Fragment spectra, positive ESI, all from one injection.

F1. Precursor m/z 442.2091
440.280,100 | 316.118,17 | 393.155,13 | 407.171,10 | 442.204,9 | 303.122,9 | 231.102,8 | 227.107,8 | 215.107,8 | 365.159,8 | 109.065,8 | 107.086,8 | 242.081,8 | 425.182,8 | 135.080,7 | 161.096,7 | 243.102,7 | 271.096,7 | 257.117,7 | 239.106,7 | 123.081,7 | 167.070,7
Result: Ion formula probably C21H32NO9+. This scan alone may not settle the call. Retention time: 418 s.

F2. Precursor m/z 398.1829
215.107,100 "C14H15O2+" | 381.152,96 | 363.143,87 "C19H23O7+ (loss of H2O + NH3)" | 363.180,84 | 321.130,79 | 347.149,76 | 185.096,76 "C13H13O+" | 173.096,74 "C12H13O+" | 243.102,74 | 147.081,72 "C10H11O+" | 289.107,71 "C16H17O5+" | 259.133,71 "C16H19O3+" | 231.102,70 "C14H15O3+" | 259.096,70 | 349.127,69 "C18H21O7+ (loss of CH7NO)" | 273.113,68 "C16H17O4+" | 245.118,68 "C15H17O3+" | 275.128,67 "C16H19O4+" | 319.151,67 | 287.128,66 "C17H19O4+" | 161.096,65 "C11H13O+" | 201.091,65 "C13H13O2+"
Result: Ion formula probably C19H28NO8+. (p = 0.59). Retention time: 407 s.

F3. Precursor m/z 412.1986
377.159,100 "C20H25O7+ (loss of H2O + NH3)" | 317.138,85 "C18H21O5+ (loss of C2H9NO3)" | 395.170,81 "C20H27O8+ (loss of NH3)" | 215.107,74 "C14H15O2+" | 243.101,69 | 363.144,66 "C19H23O7+ (loss of CH7NO)" | 257.117,64 | 273.113,63 | 173.096,62 "C12H13O+" | 335.148,61 "C18H23O6+ (loss of C2H7NO2)" | 333.131,61 | 287.129,61 "C17H19O4+" | 275.128,59 "C16H19O4+" | 277.107,58 "C15H17O5+" | 259.097,56 | 187.112,54 "C13H15O+" | 361.128,53 | 349.163,53 | 107.086,51 "C8H11+" | 213.091,51 "C14H13O2+" | 345.133,51 "C19H21O6+ (loss of CH9NO2)" | 347.147,50
Result: Ion formula probably C20H30NO8+. (p = 0.57). Retention time: 418 s.
Ranked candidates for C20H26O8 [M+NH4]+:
- COC(=O)C(C)C1OC(=O)C=C2C1C(O)C1OC(=O)C3(C)CCC(O)C2(C)C13: 0.13
- something else: 0.87

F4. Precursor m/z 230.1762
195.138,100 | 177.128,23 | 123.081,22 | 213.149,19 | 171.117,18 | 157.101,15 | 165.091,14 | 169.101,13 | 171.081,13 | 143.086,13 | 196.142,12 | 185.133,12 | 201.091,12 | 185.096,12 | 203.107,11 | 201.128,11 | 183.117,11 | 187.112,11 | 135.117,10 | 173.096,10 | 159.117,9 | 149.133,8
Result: Likely formula C12H20O3 ([M+NH4]+, ion C12H24NO3+). Retention time: 420 s.

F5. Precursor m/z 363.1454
363.142,100 "precursor" | 345.170,27 | 361.163,27 | 241.122,24 "C16H17O2+" | 257.117,24 "C16H17O3+" | 303.121,23 | 215.107,22 "C14H15O2+" | 285.112,22 "C17H17O4+ (loss of C2H6O3)" | 347.149,22 | 243.138,21 "C16H19O2+" | 259.133,21 "C16H19O3+" | 287.127,20 "C17H19O4+ (loss of C2H4O3)" | 243.102,20 "C15H15O3+" | 229.122,20 "C15H17O2+" | 301.143,20 "C18H21O4+ (loss of CH2O3)" | 345.132,20 "C19H21O6+ (loss of H2O)" | 285.148,19 "C18H21O3+ (loss of CH2O4)" | 180.138,18 | 245.117,17 "C15H17O3+" | 303.157,17 | 317.174,17 | 227.106,16 "C15H15O2+"
Result: Likely formula C19H22O7 ([M+H]+, ion C19H23O7+). (p = 0.83). Retention time: 412 s.

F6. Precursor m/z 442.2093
410.228,100 | 408.231,100 | 409.233,71 | 407.170,50 "C21H27O8+ (loss of H2O + NH3)" | 109.065,29 "C7H9O+" | 347.148,28 "C19H23O6+ (loss of C2H9NO3)" | 393.154,28 "C20H25O8+ (loss of CH7NO)" | 227.106,28 "C15H15O2+" | 123.081,27 "C8H11O+" | 189.091,27 "C12H13O2+" | 440.280,27 | 229.123,26 "C15H17O2+" | 119.086,26 "C9H11+" | 167.071,26 "C9H11O3+" | 175.076,25 "C11H11O2+" | 331.117,24 "C18H19O6+" | 287.128,24 | 313.144,24 "C19H21O4+" | 95.086,24 "C7H11+" | 161.096,23 "C11H13O+" | 291.123,23 "C16H19O5+" | 299.128,23 "C18H19O4+"
Result: Ion formula probably C21H32NO9+. This scan alone may not settle the call. (p = 0.73). Retention time: 426 s.

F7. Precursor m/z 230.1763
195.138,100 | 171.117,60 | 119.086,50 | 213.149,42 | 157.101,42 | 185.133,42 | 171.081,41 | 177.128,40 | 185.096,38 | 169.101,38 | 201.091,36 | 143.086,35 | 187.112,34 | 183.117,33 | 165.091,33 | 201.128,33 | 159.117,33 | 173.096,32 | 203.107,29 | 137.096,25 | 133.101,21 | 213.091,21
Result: Likely formula C12H20O3 ([M+NH4]+, ion C12H24NO3+). Retention time: 426 s.

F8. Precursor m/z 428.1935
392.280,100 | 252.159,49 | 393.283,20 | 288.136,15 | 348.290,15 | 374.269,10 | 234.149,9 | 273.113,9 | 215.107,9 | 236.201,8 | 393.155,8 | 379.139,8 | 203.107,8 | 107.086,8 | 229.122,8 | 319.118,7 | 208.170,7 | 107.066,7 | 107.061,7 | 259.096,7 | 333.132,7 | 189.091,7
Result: Composition C20H30NO9+; not identified further. This scan alone may not settle the call. Retention time: 411 s.

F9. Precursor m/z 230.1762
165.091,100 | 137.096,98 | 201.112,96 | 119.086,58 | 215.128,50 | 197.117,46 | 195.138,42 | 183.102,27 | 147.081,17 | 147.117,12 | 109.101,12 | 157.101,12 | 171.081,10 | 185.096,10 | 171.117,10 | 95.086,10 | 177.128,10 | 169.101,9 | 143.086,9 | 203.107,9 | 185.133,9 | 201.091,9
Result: Likely formula C12H20O3 ([M+NH4]+, ion C12H24NO3+). Some main peaks are unassigned, so the spectrum may be mixed. Retention time: 412 s.

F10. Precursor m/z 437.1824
437.179,100 "precursor" | 435.163,57 | 419.170,34 "C22H27O8+ (loss of H2O)" | 299.128,25 "C18H19O4+" | 255.138,23 "C17H19O2+" | 401.159,20 "C22H25O7+ (loss of 2 H2O)" | 387.145,20 "C21H23O7+ (loss of CH6O2)" | 269.117,20 "C17H17O3+" | 403.174,20 | 357.170,19 "C21H25O5+ (loss of CH4O4)" | 189.091,19 "C12H13O2+" | 343.154,19 "C20H23O5+ (loss of C2H6O4)" | 225.091,18 "C15H13O2+" | 239.107,18 "C16H15O2+" | 359.149,17 "C20H23O6+ (loss of C2H6O3)" | 245.117,17 "C15H17O3+" | 317.139,17 "C18H21O5+" | 271.133,17 "C17H19O3+" | 215.107,17 "C14H15O2+" | 373.165,16 "C21H25O6+ (loss of CH2O2 + H2O)" | 123.081,16 "C8H11O+" | 283.133,16 "C18H19O3+"
Result: Ion formula probably C22H29O9+. (p = 0.86). Retention time: 407 s.
Ranked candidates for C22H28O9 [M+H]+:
- holocanthone, CC(=O)OC1C(=O)OC2CC3C(C)=CC(=O)C(O)C3(C)C3C4(O)OCC23C1C(C)C4O: 0.32
- COC(=O)CC(C(=O)OC)C1(C)CCC2C(=O)OC(c3ccoc3)CC2C1C(=O)OC: 0.07
- COC(=O)C(CC(=O)O)C1(C)CCC2C(=O)OC(c3ccoc3)CC2(C)C1C(=O)OC: 0.07
- something else: 0.54

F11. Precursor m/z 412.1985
410.270,100 | 395.169,35 "C20H27O8+ (loss of NH3)" | 377.159,31 "C20H25O7+ (loss of H2O + NH3)" | 363.143,27 "C19H23O7+ (loss of CH7NO)" | 317.138,23 "C18H21O5+ (loss of C2H9NO3)" | 231.102,23 "C14H15O3+" | 379.137,23 | 273.112,22 | 345.134,20 "C19H21O6+ (loss of CH9NO2)" | 163.075,20 "C10H11O2+" | 187.112,20 "C13H15O+" | 109.065,19 "C7H9O+" | 349.164,19 "C19H25O6+ (loss of CH5NO2)" | 161.096,19 "C11H13O+" | 335.146,19 | 191.107,19 "C12H15O2+" | 289.143,19 "C17H21O4+" | 229.123,19 "C15H17O2+" | 245.118,19 "C15H17O3+" | 303.123,18 "C17H19O5+" | 189.091,18 "C12H13O2+" | 315.123,18 "C18H19O5+ (loss of C2H11NO3)"
Result: Composition C20H30NO8+; not identified further. Another ion of the same compound would help confirm this. (p = 0.91). Retention time: 425 s.

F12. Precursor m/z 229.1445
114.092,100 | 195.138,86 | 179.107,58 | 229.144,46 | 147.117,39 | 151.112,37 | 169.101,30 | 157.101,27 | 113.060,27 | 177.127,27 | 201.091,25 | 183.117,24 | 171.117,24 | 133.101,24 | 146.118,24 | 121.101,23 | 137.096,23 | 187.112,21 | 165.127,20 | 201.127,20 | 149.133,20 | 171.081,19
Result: Likely formula C12H20O4 ([M+H]+, ion C12H21O4+). Retention time: 408 s.

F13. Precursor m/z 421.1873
421.184,100 "precursor" | 419.168,46 | 403.174,30 "C22H27O7+ (loss of H2O)" | 227.107,26 "C15H15O2+" | 243.101,26 "C15H15O3+" | 283.133,25 "C18H19O3+" | 345.133,23 "C19H21O6+ (loss of C3H8O2)" | 387.180,23 | 389.157,22 | 389.122,22 | 361.163,22 "C20H25O6+ (loss of C2H4O2)" | 159.081,22 "C11H11O+" | 299.128,22 "C18H19O4+" | 403.139,21 | 287.128,21 "C17H19O4+" | 343.154,21 "C20H23O5+ (loss of C2H6O3)" | 107.086,21 "C8H11+" | 239.106,21 "C16H15O2+" | 269.117,20 "C17H17O3+" | 119.086,20 "C9H11+" | 405.157,20 "C21H25O8+ (loss of CH4)" | 215.107,20 "C14H15O2+"
Result: Ion formula probably C22H29O8+. (p = 0.81). Retention time: 406 s.

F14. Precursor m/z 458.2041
423.163,100 "C21H27O9+ (loss of H2O + NH3)" | 409.148,71 | 109.065,71 "C7H9O+" | 215.106,67 "C14H15O2+" | 189.091,65 "C12H13O2+" | 285.111,63 | 167.070,62 "C9H11O3+" | 199.111,61 "C14H15O+" | 83.050,59 "C5H7O+" | 163.075,58 "C10H11O2+" | 391.137,58 | 123.081,55 "C8H11O+" | 405.154,54 "C21H25O8+ (loss of 2 H2O + NH3)" | 175.075,54 "C11H11O2+" | 95.086,54 "C7H11+" | 119.086,53 "C9H11+" | 135.080,53 "C9H11O+" | 345.133,52 "C19H21O6+" | 303.122,52 | 275.091,52 | 273.112,51 | 229.086,51 "C14H13O3+"
Result: Ion formula probably C21H32NO10+. This scan alone may not settle the call. (p = 0.77). Retention time: 407 s.

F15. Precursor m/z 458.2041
423.166,100 "C21H27O9+ (loss of H2O + NH3)" | 409.150,96 "C20H25O9+ (loss of CH7NO)" | 135.080,85 "C9H11O+" | 201.091,84 "C13H13O2+" | 229.122,80 "C15H17O2+" | 109.065,80 "C7H9O+" | 147.081,77 "C10H11O+" | 173.096,77 "C12H13O+" | 285.112,73 | 177.091,72 "C11H13O2+" | 157.101,69 "C12H13+" | 271.097,69 | 189.091,68 "C12H13O2+" | 167.070,68 "C9H11O3+" | 229.086,68 "C14H13O3+" | 111.081,67 "C7H11O+" | 149.096,67 "C10H13O+" | 257.117,66 | 243.102,66 "C15H15O3+" | 193.086,66 "C11H13O3+" | 231.102,66 "C14H15O3+" | 271.133,65
Result: Ion formula probably C21H32NO10+. This scan alone may not settle the call. (p = 0.68). Retention time: 413 s.

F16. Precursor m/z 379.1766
379.174,100 "precursor" | 377.157,55 | 361.164,51 "C20H25O6+ (loss of H2O)" | 301.143,38 "C18H21O4+ (loss of C2H6O3)" | 241.122,31 "C16H17O2+" | 259.133,31 "C16H19O3+" | 317.138,31 "C18H21O5+ (loss of C2H6O2)" | 245.117,31 "C15H17O3+" | 319.152,31 | 315.158,30 "C19H23O4+ (loss of CH2O2 + H2O)" | 215.107,30 "C14H15O2+" | 345.169,30 | 347.147,30 | 173.096,29 "C12H13O+" | 287.127,29 "C17H19O4+ (loss of C3H8O3)" | 243.102,29 "C15H15O3+" | 227.107,28 "C15H15O2+" | 229.122,28 "C15H17O2+" | 189.091,27 "C12H13O2+" | 347.110,27 | 213.091,27 "C14H13O2+" | 343.154,27 "C20H23O5+ (loss of 2 H2O)"
Result: Likely formula C20H26O7 ([M+H]+, ion C20H27O7+). (p = 0.92). Retention time: 417 s.

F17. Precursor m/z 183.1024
137.096,100 "C9H13O+ (loss of CH2O2)" | 119.086,98 "C9H11+ (loss of CH2O2 + H2O)" | 183.102,39 "precursor" | 165.091,38 "C10H13O2+ (loss of H2O)" | 95.086,33 "C7H11+ (loss of C3H4O3)" | 123.081,31 "C8H11O+ (loss of C2H4O2)" | 109.102,27 "C8H13+ (loss of C2H2O3)" | 91.055,27 "C7H7+ (loss of C3H8O3)" | 113.964,25 | 93.070,21 "C7H9+ (loss of C3H6O3)" | 147.081,20 "C10H11O+ (loss of 2 H2O)" | 141.959,14 | 67.055,12 "C5H7+" | 120.089,9 | 101.024,8 "C4H5O3+ (loss of C6H10)" | 138.099,8 | 155.086,7 | 181.086,6 | 181.101,6 | 168.093,5 | 121.101,5 | 181.122,5
Result: Composition C10H15O3+; not identified further. This scan alone may not settle the call. (p = 0.97). Retention time: 411 s.

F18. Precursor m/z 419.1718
419.168,100 "precursor" | 417.190,25 | 417.153,22 | 189.091,12 "C12H13O2+" | 401.159,12 "C22H25O7+ (loss of H2O)" | 387.143,11 "C21H23O7+ (loss of CH4O)" | 359.147,11 | 283.133,11 "C18H19O3+" | 299.127,11 | 83.050,11 "C5H7O+" | 281.118,10 "C18H17O3+" | 295.133,10 "C19H19O3+" | 357.170,10 "C21H25O5+ (loss of CH2O3)" | 241.122,10 "C16H17O2+" | 401.197,10 | 373.165,10 "C21H25O6+ (loss of CH2O2)" | 403.175,9 | 177.091,9 "C11H13O2+" | 223.112,9 "C16H15O+" | 315.158,9 "C19H23O4+" | 267.138,9 "C18H19O2+" | 341.141,9 "C20H21O5+ (loss of C2H6O3)"
Result: Composition C22H27O8+; not identified further. (p = 0.95). Retention time: 422 s.

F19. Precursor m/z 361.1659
361.164,100 "precursor" | 172.133,62 | 241.122,30 "C16H17O2+" | 301.143,29 "C18H21O4+ (loss of C2H4O2)" | 95.086,29 "C7H11+" | 343.155,27 "C20H23O5+ (loss of H2O)" | 257.117,25 "C16H17O3+" | 180.138,24 | 227.107,24 "C15H15O2+" | 255.138,24 "C17H19O2+" | 315.158,24 | 199.112,23 "C14H15O+" | 283.133,23 "C18H19O3+ (loss of C2H6O3)" | 215.106,23 "C14H15O2+" | 140.107,22 | 211.112,21 "C15H15O+" | 269.117,20 "C17H17O3+ (loss of C3H8O3)" | 173.096,18 "C12H13O+" | 213.091,18 "C14H13O2+" | 190.144,18 | 229.122,18 "C15H17O2+" | 359.147,18
Result: Likely formula C20H24O6 ([M+H]+, ion C20H25O6+). (p = 1.00). Retention time: 411 s.
Ranked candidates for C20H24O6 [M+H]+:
- Triptolide, CC(C)C12OC1C1OC13C1(C)CCC4=C(COC4=O)C1CC1OC13C2O: 0.22
- COC(=O)C12C(=O)CCCC1CC(=O)C1=C2CCC2(C)C(=O)CCC12O: 0.04
- C=C1CC23CC1(O)CCC2C12CC4OC4C(C)(C(=O)O1)C2C3C(=O)OC: 0.04
- something else: 0.70

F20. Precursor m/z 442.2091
407.170,100 "C21H27O8+ (loss of H2O + NH3)" | 442.206,98 "precursor" | 393.153,94 "C20H25O8+ (loss of CH7NO)" | 83.050,64 "C5H7O+" | 163.075,64 "C10H11O2+" | 347.147,63 | 261.112,62 "C15H17O4+" | 231.102,61 "C14H15O3+" | 119.086,60 "C9H11+" | 109.065,59 "C7H9O+" | 259.134,59 "C16H19O3+" | 173.096,58 "C12H13O+" | 375.145,56 "C20H23O7+ (loss of CH9NO2)" | 271.096,55 | 107.086,54 "C8H11+" | 285.112,54 | 125.060,54 "C7H9O2+" | 425.179,54 | 241.122,53 "C16H17O2+" | 271.133,53 | 257.117,52 | 287.127,52
Result: Ion formula probably C21H32NO9+. (p = 0.55). Retention time: 408 s.

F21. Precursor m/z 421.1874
421.184,100 "precursor" | 419.169,32 | 403.175,25 "C22H27O7+ (loss of H2O)" | 283.133,21 "C18H19O3+" | 343.155,18 "C20H23O5+ (loss of C2H6O3)" | 389.159,17 "C21H25O7+ (loss of CH4O)" | 359.147,16 | 419.206,16 | 241.123,15 "C16H17O2+" | 173.097,15 "C12H13O+" | 227.107,15 "C15H15O2+" | 215.107,15 "C14H15O2+" | 255.138,15 "C17H19O2+" | 385.164,15 "C22H25O6+ (loss of 2 H2O)" | 361.163,14 | 109.065,14 "C7H9O+" | 387.182,14 | 297.148,14 "C19H21O3+" | 315.158,14 | 285.113,14 "C17H17O4+" | 255.101,13 "C16H15O3+" | 245.117,13 "C15H17O3+"
Result: Likely formula C22H28O8 ([M+H]+, ion C22H29O8+). (p = 0.95). Retention time: 420 s.

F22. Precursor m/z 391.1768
391.174,100 "precursor" | 329.998,26 | 373.164,23 "C21H25O6+ (loss of H2O)" | 389.158,21 | 359.148,18 "C20H23O6+ (loss of CH4O)" | 271.133,18 "C17H19O3+" | 313.144,18 "C19H21O4+ (loss of C2H6O3)" | 211.112,17 "C15H15O+" | 257.117,17 "C16H17O3+" | 389.194,16 | 331.153,16 "C19H23O5+ (loss of C2H4O2)" | 285.113,16 "C17H17O4+" | 215.107,15 "C14H15O2+" | 227.107,15 "C15H15O2+" | 161.096,15 "C11H13O+" | 299.128,14 "C18H19O4+ (loss of C3H8O3)" | 243.138,14 "C16H19O2+" | 173.096,14 "C12H13O+" | 285.149,14 "C18H21O3+" | 287.128,14 "C17H19O4+" | 229.122,14 "C15H17O2+" | 253.122,14 "C17H17O2+"
Result: Likely formula C21H26O7 ([M+H]+, ion C21H27O7+). (p = 1.00). Retention time: 423 s.
Ranked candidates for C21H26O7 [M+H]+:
- Salvinorin B, COC(=O)C1CC(O)C(=O)C2C1(C)CCC1C(=O)OC(c3ccoc3)CC12C: 0.22
- something else: 0.78

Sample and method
Listed for the study as a whole: Synechococcus, environmental samples
Instrument: Q Exactive HF-X
Study design: Interlaboratory comparison of LC-MS analysis of marine dissolved organic matter and algal extracts. Runs are replicate injections of DOM samples and blanks from one lab in positive mode.
Preparation in this study: Solid-phase extracted (PPL) marine DOM samples; LC-MS/MS on Q Exactive HF-X, positive ionisation, MS2 acquisition.
Method: positive mode, MS2, Q Exactive HF-X
Study: DOM Interlab-LCMS 2021 - lab 18
Repository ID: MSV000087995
